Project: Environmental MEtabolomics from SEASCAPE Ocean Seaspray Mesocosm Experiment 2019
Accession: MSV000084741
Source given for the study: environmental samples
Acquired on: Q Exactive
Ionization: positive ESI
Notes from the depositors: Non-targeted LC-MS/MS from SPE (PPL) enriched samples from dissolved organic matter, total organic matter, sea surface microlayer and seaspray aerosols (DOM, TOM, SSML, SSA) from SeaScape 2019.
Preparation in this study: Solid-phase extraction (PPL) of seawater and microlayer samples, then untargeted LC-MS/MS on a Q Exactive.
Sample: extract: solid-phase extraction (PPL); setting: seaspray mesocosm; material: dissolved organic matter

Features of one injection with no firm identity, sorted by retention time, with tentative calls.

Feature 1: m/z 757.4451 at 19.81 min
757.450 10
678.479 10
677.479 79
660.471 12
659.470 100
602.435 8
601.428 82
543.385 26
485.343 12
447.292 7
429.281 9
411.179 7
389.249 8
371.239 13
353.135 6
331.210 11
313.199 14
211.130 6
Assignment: Losses from the precursor: HPO3 to 677.479, H3PO4 to 659.470.

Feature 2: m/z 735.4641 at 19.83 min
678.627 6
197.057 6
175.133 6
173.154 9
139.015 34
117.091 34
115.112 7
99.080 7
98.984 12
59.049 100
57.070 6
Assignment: Small ions: 117.091 C6H13O2+, 115.112 C7H15O+, 99.080 C6H11O+, 59.049 C3H7O+, 57.070 C4H9+. Tentative formulas, best first: C34H72O14P+ (72% of fragment height); C39H68NaO11+ (72% of fragment height).

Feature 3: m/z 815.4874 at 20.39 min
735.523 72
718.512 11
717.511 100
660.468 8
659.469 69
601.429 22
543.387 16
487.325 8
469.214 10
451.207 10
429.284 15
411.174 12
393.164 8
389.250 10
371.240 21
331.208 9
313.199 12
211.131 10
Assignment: Losses from the precursor: HPO3 to 735.523, H3PO4 to 717.511.

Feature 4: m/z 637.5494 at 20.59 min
384.309 8 C22H42NO4+
383.325 36 C22H43N2O3+
366.299 66 C22H40NO3+
365.314 26 C22H41N2O2+
351.300 13 C21H39N2O2+
333.290 14 C21H37N2O+
305.294 6 C20H37N2+
237.221 14 C16H29O+
173.092 10 C7H13N2O3+
147.113 11 C6H15N2O2+
130.086 54 C6H12NO2+
129.101 5 C6H13N2O+
128.069 5 C6H10NO2+
115.086 100 C5H11N2O+
113.070 6 C5H9N2O+
97.075 5 C5H9N2+
83.085 6 C6H11+
70.065 45 C4H8N+
Assignment: [M+H]+ of C38H72N2O5; a weak lead is CCCCCCCC=CCCCCCCCC(=O)OC(CCCCCCCC)CCCCCCC(=O)NC(CCCN)C(=O)O or something close to it. Likely class: Carboxylic acids and derivatives.

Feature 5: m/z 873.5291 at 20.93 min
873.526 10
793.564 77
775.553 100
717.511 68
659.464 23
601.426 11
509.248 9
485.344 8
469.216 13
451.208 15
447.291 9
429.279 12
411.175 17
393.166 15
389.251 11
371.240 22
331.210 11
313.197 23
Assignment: Losses from the precursor: HPO3 to 793.564, H3PO4 to 775.553.

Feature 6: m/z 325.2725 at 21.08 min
213.148 34 C12H21O3+
209.117 6
195.137 100 C12H19O2+
171.138 8 C10H19O2+
139.075 11 C8H11O2+
127.075 96 C7H11O2+
71.085 12 C5H11+
57.070 25 C4H9+
Assignment: C20H37O3+; most likely C20H36O3 as [M+H]+. No structure assigned.

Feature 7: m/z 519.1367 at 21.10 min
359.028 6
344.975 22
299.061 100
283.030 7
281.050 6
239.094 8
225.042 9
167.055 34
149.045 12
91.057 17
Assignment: Reads as siloxane background ion.

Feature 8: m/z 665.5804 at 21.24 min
412.339 6
411.358 22 C24H47N2O3+
394.331 46 C24H44NO3+
393.346 21 C24H45N2O2+
383.324 9
379.331 8 C23H43N2O2+
366.298 5 C22H40NO3+
361.322 10
333.326 5 C22H41N2+
186.221 12 C12H28N+
173.092 12 C7H13N2O3+
147.112 9 C6H15N2O2+
130.086 50 C6H12NO2+
128.069 6 C6H10NO2+
115.086 100 C5H11N2O+
113.070 5 C5H9N2O+
95.085 5 C7H11+
70.065 40 C4H8N+
Assignment: [M+H]+ of C40H76N2O5; a weak lead is CCCCCCCCCC=CCCCCCCCC(=O)OC(CCCCCCCC)CCCCCCC(=O)NC(CCCN)C(=O)O or something close to it.
